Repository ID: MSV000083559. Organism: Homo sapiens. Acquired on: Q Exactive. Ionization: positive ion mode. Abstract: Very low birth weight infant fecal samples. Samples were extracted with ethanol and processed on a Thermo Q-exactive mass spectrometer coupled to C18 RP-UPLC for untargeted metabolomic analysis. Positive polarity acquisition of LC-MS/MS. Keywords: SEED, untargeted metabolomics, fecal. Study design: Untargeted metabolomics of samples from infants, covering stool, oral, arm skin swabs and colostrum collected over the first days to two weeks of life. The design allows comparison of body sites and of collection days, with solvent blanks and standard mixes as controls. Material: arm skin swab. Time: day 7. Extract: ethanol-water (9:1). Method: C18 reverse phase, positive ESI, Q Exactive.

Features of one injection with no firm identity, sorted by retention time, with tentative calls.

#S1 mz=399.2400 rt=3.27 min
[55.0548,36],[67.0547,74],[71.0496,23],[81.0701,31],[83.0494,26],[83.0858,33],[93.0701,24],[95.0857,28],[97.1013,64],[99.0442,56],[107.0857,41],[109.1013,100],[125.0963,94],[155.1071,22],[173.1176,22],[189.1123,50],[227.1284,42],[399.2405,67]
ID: C21H35O7+; most likely C21H34O7 as [M+H]+. No structure assigned. (p = 0.87).
Fragment ions: m/z 55.0548 C4H7+; m/z 67.0547 C5H7+; m/z 71.0496 C4H7O+; m/z 81.0701 C6H9+; m/z 83.0494 C5H7O+; m/z 83.0858 C6H11+; m/z 93.0701 C7H9+; m/z 95.0857 C7H11+; m/z 97.1013 C7H13+; m/z 99.0442 C5H7O2+; m/z 107.0857 C8H11+; m/z 109.1013 C8H13+; m/z 125.0963 C8H13O+; m/z 155.1071 C9H15O2+; m/z 173.1176 C9H17O3+; m/z 189.1123 C9H17O4+; m/z 227.1284 C12H19O4+; m/z 399.2405 C21H35O7+ precursor

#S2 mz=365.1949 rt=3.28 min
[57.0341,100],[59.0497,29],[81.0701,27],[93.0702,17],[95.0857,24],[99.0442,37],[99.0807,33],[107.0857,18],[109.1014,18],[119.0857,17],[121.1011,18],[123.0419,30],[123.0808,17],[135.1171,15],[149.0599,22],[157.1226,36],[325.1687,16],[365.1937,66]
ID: Best ion formula, uncertain: C18H30NaO6+. A better scan would help confirm this. (p = 0.67).
Fragment ions: m/z 57.0341 C3H5O+; m/z 59.0497 C3H7O+; m/z 81.0701 C6H9+; m/z 93.0702 C7H9+; m/z 95.0857 C7H11+; m/z 99.0442 C5H7O2+; m/z 99.0807 C6H11O+; m/z 107.0857 C8H11+; m/z 109.1014 C8H13+; m/z 119.0857 C9H11+; m/z 121.1011 C9H13+; m/z 123.0419 C5H8NaO2+; m/z 123.0808 C8H11O+; m/z 135.1171 C10H15+; m/z 149.0599 C9H9O2+; m/z 157.1226 C9H17O2+; m/z 365.1937 C18H30NaO6+ precursor

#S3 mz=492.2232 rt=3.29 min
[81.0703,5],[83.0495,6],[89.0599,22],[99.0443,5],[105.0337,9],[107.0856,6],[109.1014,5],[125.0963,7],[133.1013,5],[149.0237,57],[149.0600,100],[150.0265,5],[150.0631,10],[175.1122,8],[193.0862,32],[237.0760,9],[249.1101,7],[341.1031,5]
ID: C25H34NO9+; most likely C25H30O9 as [M+NH4]+. No structure assigned. (p = 0.80).
Fragment ions: m/z 81.0703 C6H9+; m/z 83.0495 C5H7O+; m/z 89.0599 C4H9O2+; m/z 99.0443 C5H7O2+; m/z 105.0337 C7H5O+; m/z 107.0856 C8H11+; m/z 109.1014 C8H13+; m/z 125.0963 C8H13O+; m/z 133.1013 C10H13+; m/z 149.0237 C8H5O3+; m/z 149.0600 C9H9O2+; m/z 175.1122 C12H15O+; m/z 193.0862 C11H13O3+; m/z 237.0760 C12H13O5+

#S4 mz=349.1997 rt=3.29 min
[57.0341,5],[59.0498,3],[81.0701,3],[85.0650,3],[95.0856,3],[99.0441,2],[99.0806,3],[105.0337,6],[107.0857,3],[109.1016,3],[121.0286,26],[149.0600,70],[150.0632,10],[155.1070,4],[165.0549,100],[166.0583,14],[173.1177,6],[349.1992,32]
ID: Best ion formula, uncertain: C20H29O5+. May be an in-source fragment. (p = 0.78).
Fragment ions: m/z 57.0341 C3H5O+; m/z 105.0337 C7H5O+; m/z 121.0286 C7H5O2+; m/z 149.0600 C9H9O2+; m/z 165.0549 C9H9O3+; m/z 173.1177 C9H17O3+; m/z 349.1992 C20H29O5+ precursor

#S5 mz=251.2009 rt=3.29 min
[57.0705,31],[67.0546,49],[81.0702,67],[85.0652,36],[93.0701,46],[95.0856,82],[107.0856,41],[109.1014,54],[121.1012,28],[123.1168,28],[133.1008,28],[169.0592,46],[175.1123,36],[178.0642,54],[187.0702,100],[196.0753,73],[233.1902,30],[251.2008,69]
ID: Composition C16H27O2+; not identified further. (p = 0.99).
Fragment ions: m/z 57.0705 C4H9+; m/z 67.0546 C5H7+; m/z 81.0702 C6H9+; m/z 85.0652 C5H9O+; m/z 93.0701 C7H9+; m/z 95.0856 C7H11+; m/z 107.0856 C8H11+; m/z 109.1014 C8H13+; m/z 121.1012 C9H13+; m/z 123.1168 C9H15+; m/z 133.1008 C10H13+; m/z 233.1902 C16H25O+ (loss of H2O); m/z 251.2008 C16H27O2+ precursor

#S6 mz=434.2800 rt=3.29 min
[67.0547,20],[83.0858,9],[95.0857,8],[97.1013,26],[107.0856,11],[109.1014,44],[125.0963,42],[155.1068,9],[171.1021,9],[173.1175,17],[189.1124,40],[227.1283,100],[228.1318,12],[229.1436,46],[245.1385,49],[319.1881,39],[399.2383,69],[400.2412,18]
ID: Small ions: 109.1014 C8H13+, 107.0856 C8H11+, 97.1013 C7H13+, 95.0857 C7H11+, 83.0858 C6H11+, 67.0547 C5H7+. No formula scored well. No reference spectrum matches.

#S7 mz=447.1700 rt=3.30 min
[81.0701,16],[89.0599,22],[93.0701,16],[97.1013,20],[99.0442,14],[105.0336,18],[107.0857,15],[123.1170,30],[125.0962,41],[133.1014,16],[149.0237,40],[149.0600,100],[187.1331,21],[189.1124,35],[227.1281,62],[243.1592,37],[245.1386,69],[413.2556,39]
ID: Small ions: 133.1014 C10H13+, 123.1170 C9H15+, 107.0857 C8H11+, 97.1013 C7H13+, 93.0701 C7H9+, 89.0599 C4H9O2+, 81.0701 C6H9+. Formula candidates: C16H31O14+ (score 0.37, explains 94%). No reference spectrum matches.

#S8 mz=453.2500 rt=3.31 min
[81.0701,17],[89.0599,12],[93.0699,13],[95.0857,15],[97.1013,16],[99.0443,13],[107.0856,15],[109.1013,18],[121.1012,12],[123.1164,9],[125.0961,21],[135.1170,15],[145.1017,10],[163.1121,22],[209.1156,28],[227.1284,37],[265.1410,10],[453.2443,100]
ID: Possibly a dimer of the ion at 227.1284. Small ions: 145.1017 C11H13+, 135.1170 C10H15+, 121.1012 C9H13+, 109.1013 C8H13+, 107.0856 C8H11+, 97.1013 C7H13+, 95.0857 C7H11+, 93.0699 C7H9+, 89.0599 C4H9O2+, 81.0701 C6H9+. No formula scored well. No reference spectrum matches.

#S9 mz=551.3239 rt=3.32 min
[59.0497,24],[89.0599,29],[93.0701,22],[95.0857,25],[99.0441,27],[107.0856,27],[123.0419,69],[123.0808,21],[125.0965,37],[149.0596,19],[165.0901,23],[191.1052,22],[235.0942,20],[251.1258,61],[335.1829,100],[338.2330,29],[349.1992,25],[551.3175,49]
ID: Small ions: 107.0856 C8H11+, 95.0857 C7H11+, 93.0701 C7H9+, 89.0599 C4H9O2+, 59.0497 C3H7O+. No formula scored well. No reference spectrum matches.

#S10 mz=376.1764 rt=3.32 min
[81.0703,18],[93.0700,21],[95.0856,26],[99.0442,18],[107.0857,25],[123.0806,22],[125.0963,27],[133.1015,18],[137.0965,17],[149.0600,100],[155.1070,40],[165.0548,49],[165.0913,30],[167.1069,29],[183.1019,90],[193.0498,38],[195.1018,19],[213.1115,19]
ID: Best ion formula, uncertain: C20H26NO6+. A better scan would help confirm this. (p = 0.80).
Fragment ions: m/z 81.0703 C6H9+; m/z 93.0700 C7H9+; m/z 95.0856 C7H11+; m/z 99.0442 C5H7O2+; m/z 107.0857 C8H11+; m/z 123.0806 C8H11O+; m/z 125.0963 C8H13O+; m/z 133.1015 C10H13+; m/z 137.0965 C9H13O+; m/z 149.0600 C9H9O2+; m/z 155.1070 C9H15O2+; m/z 165.0548 C9H9O3+; m/z 165.0913 C10H13O2+; m/z 167.1069 C10H15O2+; m/z 183.1019 C10H15O3+; m/z 193.0498 C10H9O4+; m/z 195.1018 C11H15O3+; m/z 213.1115 C11H17O4+

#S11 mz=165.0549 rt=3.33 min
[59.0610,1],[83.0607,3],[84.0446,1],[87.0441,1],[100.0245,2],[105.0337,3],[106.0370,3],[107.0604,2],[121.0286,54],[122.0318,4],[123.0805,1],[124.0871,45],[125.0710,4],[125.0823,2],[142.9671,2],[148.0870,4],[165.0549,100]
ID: Best ion formula, uncertain: C9H9O3+. (p = 0.67).
Fragment ions: m/z 105.0337 C7H5O+ (loss of C2H4O2); m/z 121.0286 C7H5O2+ (loss of C2H4O); m/z 165.0549 C9H9O3+ precursor

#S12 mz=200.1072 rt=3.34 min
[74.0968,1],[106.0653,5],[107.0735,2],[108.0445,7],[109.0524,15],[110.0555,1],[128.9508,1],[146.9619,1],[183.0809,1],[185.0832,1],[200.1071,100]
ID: C13H14NO+; most likely C13H13NO as [M+H]+. No structure assigned. Likely class: Benzene and substituted derivatives. (p = 1.00).
Fragment ions: m/z 106.0653 C7H8N+ (loss of C6H6O); m/z 108.0445 C6H6NO+ (loss of C7H8); m/z 183.0809 C13H11O+ (loss of NH3); m/z 200.1071 C13H14NO+ precursor
Structure candidates for C13H13NO [M+H]+, most likely first: p-(p-Toluidino)phenol, Cc1ccc(Nc2ccc(O)cc2)cc1, p=0.16; 4-(2-methylanilino)phenol, Cc1ccccc1Nc1ccc(O)cc1, p=0.03; not listed, p=0.81

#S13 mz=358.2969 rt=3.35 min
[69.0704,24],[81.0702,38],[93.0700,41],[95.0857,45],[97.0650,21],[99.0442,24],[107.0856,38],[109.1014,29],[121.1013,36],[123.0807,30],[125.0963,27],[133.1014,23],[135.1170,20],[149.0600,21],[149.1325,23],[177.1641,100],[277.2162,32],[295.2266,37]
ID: C20H40NO4+; most likely C20H36O4 as [M+NH4]+. No structure assigned. A better scan would help confirm this. (p = 0.77).
Fragment ions: m/z 69.0704 C5H9+; m/z 81.0702 C6H9+; m/z 93.0700 C7H9+; m/z 95.0857 C7H11+; m/z 97.0650 C6H9O+; m/z 99.0442 C5H7O2+; m/z 107.0856 C8H11+; m/z 109.1014 C8H13+; m/z 121.1013 C9H13+; m/z 123.0807 C8H11O+; m/z 125.0963 C8H13O+; m/z 133.1014 C10H13+; m/z 135.1170 C10H15+; m/z 149.0600 C9H9O2+; m/z 149.1325 C11H17+; m/z 177.1641 C13H21+; m/z 277.2162 C18H29O2+ (loss of C2H11NO2); m/z 295.2266 C18H31O3+ (loss of C2H9NO)

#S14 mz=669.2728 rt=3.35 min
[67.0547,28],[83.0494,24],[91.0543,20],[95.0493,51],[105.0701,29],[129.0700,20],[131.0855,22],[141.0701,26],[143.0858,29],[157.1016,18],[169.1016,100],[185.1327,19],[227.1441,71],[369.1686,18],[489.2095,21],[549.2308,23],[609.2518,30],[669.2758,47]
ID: C30H46NaO15+; most likely C30H46O15 as [M+Na]+. No structure assigned. This ion alone may not settle the call. (p = 0.86).
Fragment ions: m/z 67.0547 C5H7+; m/z 83.0494 C5H7O+; m/z 91.0543 C7H7+; m/z 95.0493 C6H7O+; m/z 105.0701 C8H9+; m/z 129.0700 C10H9+; m/z 131.0855 C10H11+; m/z 141.0701 C11H9+; m/z 143.0858 C11H11+; m/z 157.1016 C12H13+; m/z 169.1016 C13H13+; m/z 185.1327 C14H17+; m/z 227.1441 C16H19O+; m/z 369.1686 C20H26NaO5+; m/z 489.2095 C24H34NaO9+; m/z 609.2518 C28H42NaO13+ (loss of C2H4O2); m/z 669.2758 C30H46NaO15+ precursor

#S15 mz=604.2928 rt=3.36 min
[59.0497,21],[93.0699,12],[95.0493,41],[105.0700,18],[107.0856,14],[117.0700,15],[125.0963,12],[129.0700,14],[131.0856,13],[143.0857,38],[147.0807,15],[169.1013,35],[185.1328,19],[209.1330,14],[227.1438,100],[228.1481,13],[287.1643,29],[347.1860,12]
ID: C28H46NO13+; most likely C28H42O13 as [M+NH4]+. No structure assigned. A better scan would help confirm this. (p = 0.80).
Fragment ions: m/z 59.0497 C3H7O+; m/z 93.0699 C7H9+; m/z 95.0493 C6H7O+; m/z 105.0700 C8H9+; m/z 107.0856 C8H11+; m/z 117.0700 C9H9+; m/z 125.0963 C8H13O+; m/z 129.0700 C10H9+; m/z 131.0856 C10H11+; m/z 143.0857 C11H11+; m/z 147.0807 C10H11O+; m/z 169.1013 C13H13+; m/z 185.1328 C14H17+; m/z 209.1330 C16H17+; m/z 227.1438 C16H19O+; m/z 287.1643 C18H23O3+; m/z 347.1860 C20H27O5+
